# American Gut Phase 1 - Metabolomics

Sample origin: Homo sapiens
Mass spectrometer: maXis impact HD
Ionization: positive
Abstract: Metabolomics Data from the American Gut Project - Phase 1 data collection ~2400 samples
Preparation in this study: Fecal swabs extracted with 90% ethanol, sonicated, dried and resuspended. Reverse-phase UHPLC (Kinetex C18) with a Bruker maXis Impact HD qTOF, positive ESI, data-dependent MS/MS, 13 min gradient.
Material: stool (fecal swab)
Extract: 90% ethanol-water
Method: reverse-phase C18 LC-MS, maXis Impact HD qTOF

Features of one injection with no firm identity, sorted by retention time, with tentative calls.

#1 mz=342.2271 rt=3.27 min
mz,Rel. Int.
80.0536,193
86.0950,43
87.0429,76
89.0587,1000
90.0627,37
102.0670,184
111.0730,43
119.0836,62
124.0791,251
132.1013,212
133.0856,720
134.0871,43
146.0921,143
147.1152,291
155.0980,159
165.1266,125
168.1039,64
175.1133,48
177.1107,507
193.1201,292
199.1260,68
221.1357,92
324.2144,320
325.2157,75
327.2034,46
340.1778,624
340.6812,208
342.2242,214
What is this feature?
Ion C18H32NO5+, likely [M+H]+ of C18H31NO5; structure open. Likely class: Carboxylic acids and derivatives. A better scan would help confirm this.
Peak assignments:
- 86.0950 C5H12N+
- 87.0429 C4H7O2+
- 119.0836 C9H11+
- 132.1013 C6H14NO2+
- 147.1152 C11H15+
- 165.1266 C11H17O+
- 193.1201 C12H17O2+
- 324.2144 C18H30NO4+ loss of H2O
- 342.2242 precursor

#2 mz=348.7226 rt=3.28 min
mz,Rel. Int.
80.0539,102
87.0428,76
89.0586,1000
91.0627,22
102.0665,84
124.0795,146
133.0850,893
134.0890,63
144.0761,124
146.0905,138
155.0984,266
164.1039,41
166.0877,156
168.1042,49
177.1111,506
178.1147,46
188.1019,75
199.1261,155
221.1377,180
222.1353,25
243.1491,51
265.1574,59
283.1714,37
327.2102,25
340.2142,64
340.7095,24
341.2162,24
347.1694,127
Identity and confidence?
By mass alone: 146.0905 C5H12N3O2+, 133.0850 C6H13O3+, 89.0586 C4H9O2+, 87.0428 C4H7O2+. Commonly read as 133.0850 (polyethylene glycol unit), 89.0586 (polyethylene glycol unit), though other structures fit.

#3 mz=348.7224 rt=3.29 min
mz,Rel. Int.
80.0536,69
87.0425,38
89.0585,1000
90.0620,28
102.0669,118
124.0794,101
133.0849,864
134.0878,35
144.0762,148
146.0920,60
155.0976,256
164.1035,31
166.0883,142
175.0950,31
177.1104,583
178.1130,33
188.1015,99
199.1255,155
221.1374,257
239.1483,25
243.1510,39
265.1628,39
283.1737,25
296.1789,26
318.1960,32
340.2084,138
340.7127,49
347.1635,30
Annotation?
By mass alone: 133.0849 C6H13O3+, 89.0585 C4H9O2+. Commonly read as 133.0849 (polyethylene glycol unit), 89.0585 (polyethylene glycol unit), though other structures fit.

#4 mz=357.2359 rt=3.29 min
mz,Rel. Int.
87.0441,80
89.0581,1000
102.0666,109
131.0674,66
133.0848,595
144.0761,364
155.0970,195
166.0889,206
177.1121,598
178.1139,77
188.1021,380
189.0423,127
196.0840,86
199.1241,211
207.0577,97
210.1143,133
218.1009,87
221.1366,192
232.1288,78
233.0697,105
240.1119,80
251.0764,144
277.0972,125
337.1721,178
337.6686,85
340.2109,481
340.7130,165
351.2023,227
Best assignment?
By mass alone: 89.0581 C4H9O2+, 87.0441 C4H7O2+. Commonly read as 89.0581 (polyethylene glycol unit), though other structures fit.

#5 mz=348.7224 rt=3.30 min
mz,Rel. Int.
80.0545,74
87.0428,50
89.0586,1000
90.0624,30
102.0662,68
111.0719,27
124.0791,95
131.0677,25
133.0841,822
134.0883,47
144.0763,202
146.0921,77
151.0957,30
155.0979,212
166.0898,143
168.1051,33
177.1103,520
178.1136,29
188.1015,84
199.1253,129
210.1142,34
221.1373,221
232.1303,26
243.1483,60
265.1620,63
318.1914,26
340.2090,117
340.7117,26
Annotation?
By mass alone: 89.0586 C4H9O2+, 87.0428 C4H7O2+. Commonly read as 89.0586 (polyethylene glycol unit), though other structures fit.

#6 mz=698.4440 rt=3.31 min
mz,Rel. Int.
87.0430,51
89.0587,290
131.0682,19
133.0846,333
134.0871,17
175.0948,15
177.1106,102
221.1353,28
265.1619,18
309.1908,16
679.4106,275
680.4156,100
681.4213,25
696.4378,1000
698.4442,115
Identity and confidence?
By mass alone: 89.0587 C4H9O2+, 87.0430 C4H7O2+. Commonly read as 89.0587 (polyethylene glycol unit), though other structures fit.

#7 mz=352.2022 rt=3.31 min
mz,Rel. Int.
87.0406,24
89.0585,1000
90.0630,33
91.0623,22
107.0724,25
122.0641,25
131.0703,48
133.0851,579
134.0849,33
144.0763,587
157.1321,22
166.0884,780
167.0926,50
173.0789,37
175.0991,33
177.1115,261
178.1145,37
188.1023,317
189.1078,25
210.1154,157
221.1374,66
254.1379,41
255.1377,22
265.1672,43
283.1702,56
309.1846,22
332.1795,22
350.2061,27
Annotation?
By mass alone: 133.0851 C6H13O3+, 89.0585 C4H9O2+. Commonly read as 133.0851 (polyethylene glycol unit), 89.0585 (polyethylene glycol unit), though other structures fit.

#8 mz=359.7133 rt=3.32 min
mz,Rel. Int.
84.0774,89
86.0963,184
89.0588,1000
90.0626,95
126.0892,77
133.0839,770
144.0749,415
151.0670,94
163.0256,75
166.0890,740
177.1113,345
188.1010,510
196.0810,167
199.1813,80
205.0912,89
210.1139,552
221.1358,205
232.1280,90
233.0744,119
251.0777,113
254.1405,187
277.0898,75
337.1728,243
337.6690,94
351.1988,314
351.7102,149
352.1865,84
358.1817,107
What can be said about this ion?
By mass alone: 144.0749 C5H10N3O2+, 89.0588 C4H9O2+, 86.0963 C5H12N+. Commonly read as 89.0588 (polyethylene glycol unit), 86.0963 (leucine or isoleucine immonium), though other structures fit.
